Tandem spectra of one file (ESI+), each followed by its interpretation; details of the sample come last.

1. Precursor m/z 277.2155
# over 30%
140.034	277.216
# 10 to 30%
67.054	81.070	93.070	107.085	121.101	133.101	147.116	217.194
The ion is C18H29O2+. Likely class: Fatty Acyls. May be an in-source fragment. Confidence 1.00. Retention 10.8 min.
Fragment ions: 67.054 C5H7+; 81.070 C6H9+; 93.070 C7H9+; 107.085 C8H11+; 133.101 C10H13+; 147.116 C11H15+; 217.194 C16H25+ (C2H4O2 lost); 277.216 C18H29O2+ precursor

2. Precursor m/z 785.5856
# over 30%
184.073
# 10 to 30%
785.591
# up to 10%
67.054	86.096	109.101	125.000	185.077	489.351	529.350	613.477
Fragments with one fitting formula: 109.101 C8H13+, 86.096 C5H12N+. No confident formula. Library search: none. Retention 10.8 min.

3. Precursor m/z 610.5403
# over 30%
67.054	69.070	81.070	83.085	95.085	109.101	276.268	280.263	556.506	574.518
Probably Cer 37:2;O4, C37H71NO5, as [M+H]+. Confidence 0.77. Retention 9.8 min.
Fragment ions: 67.054 C5H7+; 69.070 C5H9+; 81.070 C6H9+; 83.085 C6H11+; 95.085 C7H11+; 109.101 C8H13+; 276.268 C19H34N+; 280.263 C18H34NO+; 556.506 C37H66NO2+ (3 H2O lost); 574.518 C37H68NO3+ (2 H2O lost)

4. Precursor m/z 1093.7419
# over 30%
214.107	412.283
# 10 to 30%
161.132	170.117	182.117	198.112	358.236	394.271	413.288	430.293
Fragments with one fitting formula: 170.117 C9H16NO2+, 161.132 C12H17+. No confident formula. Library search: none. Retention 11.2 min.

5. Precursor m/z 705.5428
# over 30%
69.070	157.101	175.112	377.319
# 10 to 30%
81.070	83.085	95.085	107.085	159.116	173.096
Formula candidates: C46H73O5+ (score 0.69, explains 96%); C39H78O8P+ (score 0.26, explains 96%). If right, neutral C46H72O5, [M+H]+. Under C46H73O5+: fragments: 377.319 C28H41+, 175.112 C12H15O+, 173.096 C12H13O+, 159.116 C12H15+, 157.101 C12H13+, 107.085 C8H11+, 95.085 C7H11+, 83.085 C6H11+, 81.070 C6H9+, 69.070 C5H9+. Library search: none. Retention 10.5 min.

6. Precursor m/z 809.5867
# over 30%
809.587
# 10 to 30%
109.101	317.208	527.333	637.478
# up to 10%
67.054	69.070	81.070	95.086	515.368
Fragments with one fitting formula: 109.101 C8H13+, 95.086 C7H11+, 81.070 C6H9+, 69.070 C5H9+, 67.054 C5H7+. No confident formula. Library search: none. Retention 11.0 min.

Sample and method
Species: Alternaria
MS platform: Q Exactive
Study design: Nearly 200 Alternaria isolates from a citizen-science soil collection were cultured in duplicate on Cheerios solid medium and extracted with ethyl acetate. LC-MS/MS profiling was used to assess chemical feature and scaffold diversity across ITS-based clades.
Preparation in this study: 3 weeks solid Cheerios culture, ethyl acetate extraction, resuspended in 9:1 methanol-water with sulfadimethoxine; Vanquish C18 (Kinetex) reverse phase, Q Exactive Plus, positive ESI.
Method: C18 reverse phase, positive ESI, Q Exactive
Extract: ethyl acetate
Time: 3 weeks
Material: fungal culture extract
Dataset: Chemical and Genetic Fungal Diversity
